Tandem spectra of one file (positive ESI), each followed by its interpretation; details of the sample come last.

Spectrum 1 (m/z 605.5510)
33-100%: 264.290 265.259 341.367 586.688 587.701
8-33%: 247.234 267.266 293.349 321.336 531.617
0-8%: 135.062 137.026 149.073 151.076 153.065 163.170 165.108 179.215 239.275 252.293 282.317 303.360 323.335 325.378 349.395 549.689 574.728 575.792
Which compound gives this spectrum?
The ion is C39H73O4+. A better scan would help confirm this. Much of the strong signal is not assigned to this ion. Retention 63.6 min.

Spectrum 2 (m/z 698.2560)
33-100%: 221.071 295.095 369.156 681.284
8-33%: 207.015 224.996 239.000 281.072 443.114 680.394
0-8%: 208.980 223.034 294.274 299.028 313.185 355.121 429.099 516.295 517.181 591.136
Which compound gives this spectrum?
Reads as siloxane background ion. A better scan would help confirm this. Retention 63.7 min.

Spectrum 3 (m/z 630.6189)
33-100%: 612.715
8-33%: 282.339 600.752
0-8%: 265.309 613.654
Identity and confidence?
The ion is C42H80NO2+. A better scan would help confirm this. Much of the strong signal is not assigned to this ion. Retention 63.7 min.

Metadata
Organism or sample type: Homo sapiens
Instrument: LTQ Orbitrap Velos
Preparation in this study: MPLEx chloroform/methanol extraction of cells; lipid (organic) phase dried and analysed by LC-MS/MS on an LTQ Orbitrap Velos, HSS T3 column, positive mode.
Sample: method: lipidomics LC-MS/MS, positive mode, HSS T3, LTQ Orbitrap Velos; treatment: mock infection (no virus); material: primary lung fibroblasts; time: 36 h
Project: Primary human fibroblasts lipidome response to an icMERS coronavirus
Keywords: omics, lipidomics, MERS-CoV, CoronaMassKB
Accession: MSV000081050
